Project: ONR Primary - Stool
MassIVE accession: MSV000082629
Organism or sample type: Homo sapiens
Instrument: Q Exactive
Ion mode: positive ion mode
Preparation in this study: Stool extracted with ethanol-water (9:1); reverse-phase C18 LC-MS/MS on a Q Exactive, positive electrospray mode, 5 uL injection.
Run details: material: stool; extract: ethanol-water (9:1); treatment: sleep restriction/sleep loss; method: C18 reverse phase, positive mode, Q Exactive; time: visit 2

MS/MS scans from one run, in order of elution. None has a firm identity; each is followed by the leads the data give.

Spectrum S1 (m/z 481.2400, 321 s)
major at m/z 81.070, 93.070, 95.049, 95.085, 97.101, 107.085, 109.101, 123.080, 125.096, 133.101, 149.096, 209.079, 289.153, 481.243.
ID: Small ions: 149.096 C10H13O+, 133.101 C10H13+, 125.096 C8H13O+, 123.080 C8H11O+, 109.101 C8H13+, 107.085 C8H11+, 97.101 C7H13+, 95.085 C7H11+, 95.049 C6H7O+, 93.070 C7H9+, 81.070 C6H9+. Ranked ion formulas (unconfirmed): C23H38NaO9+ (95% of fragment height). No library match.

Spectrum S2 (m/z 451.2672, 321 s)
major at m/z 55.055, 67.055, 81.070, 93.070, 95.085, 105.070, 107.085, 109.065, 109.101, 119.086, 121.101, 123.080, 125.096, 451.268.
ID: Ion formula probably C25H39O7+. A better scan would help confirm this. Confidence 0.58.
Peaks:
- m/z 55.055 C4H7+
- m/z 67.055 C5H7+
- m/z 81.070 C6H9+
- m/z 93.070 C7H9+
- m/z 95.085 C7H11+
- m/z 105.070 C8H9+
- m/z 107.085 C8H11+
- m/z 109.065 C7H9O+
- m/z 109.101 C8H13+
- m/z 119.086 C9H11+
- m/z 123.080 C8H11O+
- m/z 125.096 C8H13O+
- m/z 451.268 C25H39O7+ (precursor)

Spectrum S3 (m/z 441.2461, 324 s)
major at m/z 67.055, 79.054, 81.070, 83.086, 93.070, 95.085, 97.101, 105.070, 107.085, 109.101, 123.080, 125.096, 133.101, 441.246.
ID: Small ions: 133.101 C10H13+, 125.096 C8H13O+, 123.080 C8H11O+, 109.101 C8H13+, 107.085 C8H11+, 105.070 C8H9+, 97.101 C7H13+, 95.085 C7H11+, 93.070 C7H9+, 83.086 C6H11+, 81.070 C6H9+, 79.054 C6H7+, 67.055 C5H7+. Ranked ion formulas (unconfirmed): C23H37O8+ (100% of fragment height). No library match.

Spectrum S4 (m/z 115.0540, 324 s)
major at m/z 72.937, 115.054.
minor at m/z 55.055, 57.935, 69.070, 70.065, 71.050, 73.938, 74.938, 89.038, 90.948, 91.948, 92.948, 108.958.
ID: Ion formula probably C9H7+. Possibly formed in the source.

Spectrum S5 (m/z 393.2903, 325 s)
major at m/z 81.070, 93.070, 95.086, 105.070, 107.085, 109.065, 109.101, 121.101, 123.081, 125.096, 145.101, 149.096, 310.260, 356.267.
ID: Small ions: 149.096 C10H13O+, 145.101 C11H13+, 125.096 C8H13O+, 123.081 C8H11O+, 109.101 C8H13+, 109.065 C7H9O+, 107.085 C8H11+, 105.070 C8H9+, 95.086 C7H11+, 93.070 C7H9+, 81.070 C6H9+. No formula scored well. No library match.

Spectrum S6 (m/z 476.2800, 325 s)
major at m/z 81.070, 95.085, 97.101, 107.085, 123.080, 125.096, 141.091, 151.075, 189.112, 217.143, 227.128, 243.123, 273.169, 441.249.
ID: Small ions: 141.091 C8H13O2+, 125.096 C8H13O+, 123.080 C8H11O+, 107.085 C8H11+, 97.101 C7H13+, 95.085 C7H11+, 81.070 C6H9+. No formula scored well. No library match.

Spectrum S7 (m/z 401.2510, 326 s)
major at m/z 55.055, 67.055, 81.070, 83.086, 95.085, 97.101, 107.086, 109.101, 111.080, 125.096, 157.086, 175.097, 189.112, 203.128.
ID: Ion C21H37O7+, likely [M+H]+ of C21H36O7; structure open. Confidence 0.74.
Candidates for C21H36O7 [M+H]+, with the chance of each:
- Bonactin, CCC(O)CC1CCC(C(C)C(=O)OC(C)CC2CCC(C(C)C(=O)O)O2)O1 (0.10)
- not listed (0.90)
Peaks:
- m/z 55.055 C4H7+
- m/z 67.055 C5H7+
- m/z 81.070 C6H9+
- m/z 83.086 C6H11+
- m/z 95.085 C7H11+
- m/z 97.101 C7H13+
- m/z 107.086 C8H11+
- m/z 109.101 C8H13+
- m/z 111.080 C7H11O+
- m/z 125.096 C8H13O+
- m/z 157.086 C8H13O3+
- m/z 175.097 C8H15O4+
- m/z 189.112 C9H17O4+
- m/z 203.128 C10H19O4+

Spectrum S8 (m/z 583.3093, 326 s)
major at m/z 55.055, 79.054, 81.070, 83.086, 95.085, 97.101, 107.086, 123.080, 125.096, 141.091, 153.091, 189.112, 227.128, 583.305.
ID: Small ions: 141.091 C8H13O2+, 125.096 C8H13O+, 123.080 C8H11O+, 107.086 C8H11+, 97.101 C7H13+, 95.085 C7H11+, 83.086 C6H11+, 81.070 C6H9+, 79.054 C6H7+, 55.055 C4H7+. Ranked ion formulas (unconfirmed): C30H47O11+ (96% of fragment height). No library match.

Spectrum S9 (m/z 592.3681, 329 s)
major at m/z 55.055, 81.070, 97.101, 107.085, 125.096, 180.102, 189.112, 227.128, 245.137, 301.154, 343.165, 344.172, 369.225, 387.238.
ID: Composition C29H54NO11+; not identified further. Confidence 1.00.
Peaks:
- m/z 55.055 C4H7+
- m/z 81.070 C6H9+
- m/z 97.101 C7H13+
- m/z 107.085 C8H11+
- m/z 125.096 C8H13O+
- m/z 180.102 C10H14NO2+
- m/z 189.112 C9H17O4+
- m/z 227.128 C12H19O4+
- m/z 245.137 C12H21O5+
- m/z 344.172 C16H26NO7+
- m/z 387.238 C20H35O7+

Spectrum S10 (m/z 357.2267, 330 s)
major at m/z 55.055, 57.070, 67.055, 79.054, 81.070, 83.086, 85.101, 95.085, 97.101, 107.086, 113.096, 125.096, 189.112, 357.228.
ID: Ion C19H33O6+, likely [M+H]+ of C19H32O6; structure open. Confidence 0.77.
Peaks:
- m/z 55.055 C4H7+
- m/z 57.070 C4H9+
- m/z 67.055 C5H7+
- m/z 79.054 C6H7+
- m/z 81.070 C6H9+
- m/z 83.086 C6H11+
- m/z 85.101 C6H13+
- m/z 95.085 C7H11+
- m/z 97.101 C7H13+
- m/z 107.086 C8H11+
- m/z 113.096 C7H13O+
- m/z 125.096 C8H13O+
- m/z 189.112 C9H17O4+
- m/z 357.228 C19H33O6+ (precursor)

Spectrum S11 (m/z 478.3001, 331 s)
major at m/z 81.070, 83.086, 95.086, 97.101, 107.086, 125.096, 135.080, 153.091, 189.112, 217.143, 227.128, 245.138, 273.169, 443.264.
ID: Ion C23H44NO9+, likely [M+NH4]+ of C23H40O9; structure open. Confidence 0.80.
Peaks:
- m/z 81.070 C6H9+
- m/z 83.086 C6H11+
- m/z 95.086 C7H11+
- m/z 97.101 C7H13+
- m/z 107.086 C8H11+
- m/z 125.096 C8H13O+
- m/z 135.080 C9H11O+
- m/z 153.091 C9H13O2+
- m/z 189.112 C9H17O4+
- m/z 217.143 C11H21O4+
- m/z 227.128 C12H19O4+
- m/z 245.138 C12H21O5+
- m/z 273.169 C14H25O5+
- m/z 443.264 C23H39O8+ (loss of H2O + NH3)

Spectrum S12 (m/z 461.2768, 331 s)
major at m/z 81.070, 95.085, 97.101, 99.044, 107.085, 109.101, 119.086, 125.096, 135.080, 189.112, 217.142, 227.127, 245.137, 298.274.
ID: Small ions: 135.080 C9H11O+, 125.096 C8H13O+, 119.086 C9H11+, 109.101 C8H13+, 107.085 C8H11+, 99.044 C5H7O2+, 97.101 C7H13+, 95.085 C7H11+, 81.070 C6H9+. Ranked ion formulas (unconfirmed): C24H37N4O5+ (100% of fragment height). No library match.

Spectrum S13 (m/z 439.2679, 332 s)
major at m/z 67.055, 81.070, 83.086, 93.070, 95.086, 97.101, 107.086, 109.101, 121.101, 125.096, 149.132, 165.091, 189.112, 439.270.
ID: Ion formula probably C24H39O7+. Confidence 0.74.
Peaks:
- m/z 67.055 C5H7+
- m/z 81.070 C6H9+
- m/z 83.086 C6H11+
- m/z 93.070 C7H9+
- m/z 95.086 C7H11+
- m/z 97.101 C7H13+
- m/z 107.086 C8H11+
- m/z 109.101 C8H13+
- m/z 125.096 C8H13O+
- m/z 149.132 C11H17+
- m/z 165.091 C10H13O2+
- m/z 189.112 C9H17O4+
- m/z 439.270 C24H39O7+ (precursor)

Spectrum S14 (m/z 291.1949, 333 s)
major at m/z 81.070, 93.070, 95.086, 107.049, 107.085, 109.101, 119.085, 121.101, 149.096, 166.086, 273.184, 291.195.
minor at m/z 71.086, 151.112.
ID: Composition C18H27O3+; not identified further. Confidence 1.00.
Peaks:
- m/z 71.086 C5H11+
- m/z 81.070 C6H9+
- m/z 93.070 C7H9+
- m/z 95.086 C7H11+
- m/z 107.049 C7H7O+
- m/z 107.085 C8H11+
- m/z 109.101 C8H13+
- m/z 119.085 C9H11+
- m/z 149.096 C10H13O+
- m/z 151.112 C10H15O+
- m/z 273.184 C18H25O2+ (loss of H2O)
- m/z 291.195 C18H27O3+ (precursor)

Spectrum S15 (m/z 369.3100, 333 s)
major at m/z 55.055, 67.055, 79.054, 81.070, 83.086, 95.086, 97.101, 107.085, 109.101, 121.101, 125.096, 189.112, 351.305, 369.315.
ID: Small ions: 125.096 C8H13O+, 109.101 C8H13+, 107.085 C8H11+, 97.101 C7H13+, 95.086 C7H11+, 83.086 C6H11+, 81.070 C6H9+, 79.054 C6H7+, 67.055 C5H7+, 55.055 C4H7+. No formula scored well. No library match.

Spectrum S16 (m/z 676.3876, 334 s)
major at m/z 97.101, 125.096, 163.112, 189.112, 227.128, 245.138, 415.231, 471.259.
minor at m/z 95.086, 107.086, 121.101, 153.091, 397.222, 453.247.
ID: Ion C33H58NO13+, likely [M+NH4]+ of C33H54O13; structure open. A better scan would help confirm this. Confidence 0.77.
Peaks:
- m/z 95.086 C7H11+
- m/z 97.101 C7H13+
- m/z 107.086 C8H11+
- m/z 125.096 C8H13O+
- m/z 153.091 C9H13O2+
- m/z 163.112 C11H15O+
- m/z 189.112 C9H17O4+
- m/z 227.128 C12H19O4+
- m/z 245.138 C12H21O5+
- m/z 397.222 C21H33O7+
- m/z 415.231 C21H35O8+
- m/z 453.247 C24H37O8+
- m/z 471.259 C24H39O9+

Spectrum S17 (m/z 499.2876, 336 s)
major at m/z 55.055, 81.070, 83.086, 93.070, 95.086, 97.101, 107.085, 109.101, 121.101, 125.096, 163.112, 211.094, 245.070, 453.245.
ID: Small ions: 163.112 C11H15O+, 125.096 C8H13O+, 109.101 C8H13+, 107.085 C8H11+, 97.101 C7H13+, 95.086 C7H11+, 93.070 C7H9+, 83.086 C6H11+, 81.070 C6H9+, 55.055 C4H7+. Ranked ion formulas (unconfirmed): C24H44NaO9+ (91% of fragment height). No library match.

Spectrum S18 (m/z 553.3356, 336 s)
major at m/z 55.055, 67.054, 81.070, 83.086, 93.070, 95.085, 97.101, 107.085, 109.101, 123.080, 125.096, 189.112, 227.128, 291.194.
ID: Ranked ion formulas (unconfirmed): C30H49O9+ (100% of fragment height). Assuming C30H49O9+: fragments: 291.194 C18H27O3+, 227.128 C12H19O4+, 189.112 C9H17O4+, 125.096 C8H13O+, 123.080 C8H11O+, 109.101 C8H13+, 107.085 C8H11+, 97.101 C7H13+, 95.085 C7H11+, 93.070 C7H9+, 83.086 C6H11+, 81.070 C6H9+, 67.054 C5H7+, 55.055 C4H7+. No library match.

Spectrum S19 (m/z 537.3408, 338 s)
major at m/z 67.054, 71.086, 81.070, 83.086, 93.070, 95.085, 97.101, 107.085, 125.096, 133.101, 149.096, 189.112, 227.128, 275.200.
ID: Ion formula probably C30H49O8+. A better scan would help confirm this. Confidence 0.67.
Peaks:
- m/z 67.054 C5H7+
- m/z 71.086 C5H11+
- m/z 81.070 C6H9+
- m/z 83.086 C6H11+
- m/z 93.070 C7H9+
- m/z 95.085 C7H11+
- m/z 97.101 C7H13+
- m/z 107.085 C8H11+
- m/z 125.096 C8H13O+
- m/z 133.101 C10H13+
- m/z 149.096 C10H13O+
- m/z 189.112 C9H17O4+
- m/z 227.128 C12H19O4+
- m/z 275.200 C18H27O2+

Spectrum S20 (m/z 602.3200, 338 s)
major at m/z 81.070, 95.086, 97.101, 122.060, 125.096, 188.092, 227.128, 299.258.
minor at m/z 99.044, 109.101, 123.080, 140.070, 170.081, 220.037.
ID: Ion formula probably C26H52NO12S+. Another ion of the same compound would help confirm this. Confidence 0.76.
Peaks:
- m/z 81.070 C6H9+
- m/z 95.086 C7H11+
- m/z 97.101 C7H13+
- m/z 99.044 C5H7O2+
- m/z 109.101 C8H13+
- m/z 122.060 C7H8NO+
- m/z 123.080 C8H11O+
- m/z 125.096 C8H13O+
- m/z 140.070 C7H10NO2+
- m/z 170.081 C8H12NO3+
- m/z 188.092 C8H14NO4+
- m/z 220.037 C11H8O5+•
- m/z 227.128 C12H19O4+
- m/z 299.258 C18H35O3+

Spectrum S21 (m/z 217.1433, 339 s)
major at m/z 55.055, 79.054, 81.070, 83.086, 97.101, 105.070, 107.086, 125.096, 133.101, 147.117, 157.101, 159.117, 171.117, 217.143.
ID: Ion C11H21O4+, likely [M+H]+ of C11H20O4; structure open. Confidence 0.90.
Peaks:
- m/z 55.055 C4H7+
- m/z 79.054 C6H7+
- m/z 81.070 C6H9+
- m/z 83.086 C6H11+
- m/z 97.101 C7H13+
- m/z 105.070 C8H9+
- m/z 107.086 C8H11+
- m/z 125.096 C8H13O+ (loss of C3H8O3)
- m/z 133.101 C10H13+ (loss of CH8O4)
- m/z 217.143 C11H21O4+ (precursor)

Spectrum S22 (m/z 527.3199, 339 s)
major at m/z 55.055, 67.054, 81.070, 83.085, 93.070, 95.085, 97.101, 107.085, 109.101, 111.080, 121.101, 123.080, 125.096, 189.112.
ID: Ion formula probably C28H47O9+. Another ion of the same compound would help confirm this. Confidence 0.73.
Peaks:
- m/z 55.055 C4H7+
- m/z 67.054 C5H7+
- m/z 81.070 C6H9+
- m/z 83.085 C6H11+
- m/z 93.070 C7H9+
- m/z 95.085 C7H11+
- m/z 97.101 C7H13+
- m/z 107.085 C8H11+
- m/z 109.101 C8H13+
- m/z 111.080 C7H11O+
- m/z 123.080 C8H11O+
- m/z 125.096 C8H13O+
- m/z 189.112 C9H17O4+

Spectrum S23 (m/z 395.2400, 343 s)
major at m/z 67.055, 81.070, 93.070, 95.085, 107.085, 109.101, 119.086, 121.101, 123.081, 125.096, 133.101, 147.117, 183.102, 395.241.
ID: Ion formula probably C22H35O6+. Confidence 0.67.
Candidates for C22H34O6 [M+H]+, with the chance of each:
- CC1(C)OC2(CCC(C)(C3CCC(C4(C)CCC(=O)O4)O3)O2)C2(C)CCC1O2 (0.22)
- not listed (0.78)
Peaks:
- m/z 67.055 C5H7+
- m/z 81.070 C6H9+
- m/z 93.070 C7H9+
- m/z 95.085 C7H11+
- m/z 107.085 C8H11+
- m/z 109.101 C8H13+
- m/z 119.086 C9H11+
- m/z 123.081 C8H11O+
- m/z 125.096 C8H13O+
- m/z 133.101 C10H13+
- m/z 147.117 C11H15+
- m/z 183.102 C10H15O3+
- m/z 395.241 C22H35O6+ (precursor)

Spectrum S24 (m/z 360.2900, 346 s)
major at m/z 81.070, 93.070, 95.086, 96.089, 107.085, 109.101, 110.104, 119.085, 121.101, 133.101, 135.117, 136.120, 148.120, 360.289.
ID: Small ions: 135.117 C10H15+, 133.101 C10H13+, 119.085 C9H11+, 109.101 C8H13+, 107.085 C8H11+, 95.086 C7H11+, 93.070 C7H9+, 81.070 C6H9+. Ranked ion formulas (unconfirmed): C23H38NO2+ (54% of fragment height). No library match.

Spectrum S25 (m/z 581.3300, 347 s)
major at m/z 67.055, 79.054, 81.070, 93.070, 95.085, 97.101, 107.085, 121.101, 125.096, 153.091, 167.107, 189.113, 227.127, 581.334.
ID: Small ions: 125.096 C8H13O+, 107.085 C8H11+, 97.101 C7H13+, 95.085 C7H11+, 93.070 C7H9+, 81.070 C6H9+, 79.054 C6H7+, 67.055 C5H7+. Ranked ion formulas (unconfirmed): C31H49O10+ (96% of fragment height). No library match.

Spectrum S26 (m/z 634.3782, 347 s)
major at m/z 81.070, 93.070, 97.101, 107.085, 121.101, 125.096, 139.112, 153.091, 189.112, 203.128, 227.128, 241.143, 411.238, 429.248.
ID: Ion formula probably C31H56NO12+.
Peaks:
- m/z 81.070 C6H9+
- m/z 93.070 C7H9+
- m/z 97.101 C7H13+
- m/z 107.085 C8H11+
- m/z 125.096 C8H13O+
- m/z 139.112 C9H15O+
- m/z 153.091 C9H13O2+
- m/z 189.112 C9H17O4+
- m/z 203.128 C10H19O4+
- m/z 227.128 C12H19O4+
- m/z 241.143 C13H21O4+
- m/z 411.238 C22H35O7+
- m/z 429.248 C22H37O8+

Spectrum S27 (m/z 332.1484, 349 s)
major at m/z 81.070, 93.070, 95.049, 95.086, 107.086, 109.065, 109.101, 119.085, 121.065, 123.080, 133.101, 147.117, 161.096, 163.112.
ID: Ion C18H22NO5+, likely [M+H]+ of C18H21NO5; structure open. A better scan would help confirm this. Confidence 0.71.
Peaks:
- m/z 81.070 C6H9+
- m/z 93.070 C7H9+
- m/z 95.049 C6H7O+
- m/z 95.086 C7H11+
- m/z 107.086 C8H11+
- m/z 109.065 C7H9O+
- m/z 109.101 C8H13+
- m/z 119.085 C9H11+
- m/z 121.065 C8H9O+
- m/z 123.080 C8H11O+
- m/z 133.101 C10H13+
- m/z 147.117 C11H15+
- m/z 161.096 C11H13O+
- m/z 163.112 C11H15O+

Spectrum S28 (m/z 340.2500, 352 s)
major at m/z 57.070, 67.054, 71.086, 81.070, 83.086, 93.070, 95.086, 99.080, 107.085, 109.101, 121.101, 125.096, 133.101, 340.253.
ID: Small ions: 133.101 C10H13+, 125.096 C8H13O+, 109.101 C8H13+, 107.085 C8H11+, 99.080 C6H11O+, 95.086 C7H11+, 93.070 C7H9+, 83.086 C6H11+, 81.070 C6H9+, 71.086 C5H11+, 67.054 C5H7+, 57.070 C4H9+. No formula scored well. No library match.

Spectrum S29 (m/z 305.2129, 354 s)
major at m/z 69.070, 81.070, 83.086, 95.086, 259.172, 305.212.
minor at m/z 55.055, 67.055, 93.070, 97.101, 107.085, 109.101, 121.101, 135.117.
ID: Ion C16H33O3S+, likely [M+H]+ of C16H32O3S; structure open. Confidence 0.76.
Peaks:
- m/z 55.055 C4H7+
- m/z 67.055 C5H7+
- m/z 69.070 C5H9+
- m/z 81.070 C6H9+
- m/z 83.086 C6H11+
- m/z 93.070 C7H9+
- m/z 95.086 C7H11+
- m/z 97.101 C7H13+
- m/z 107.085 C8H11+
- m/z 109.101 C8H13+
- m/z 135.117 C10H15+
- m/z 259.172 C14H27O2S+ (loss of C2H6O)
- m/z 305.212 C16H33O3S+ (precursor)
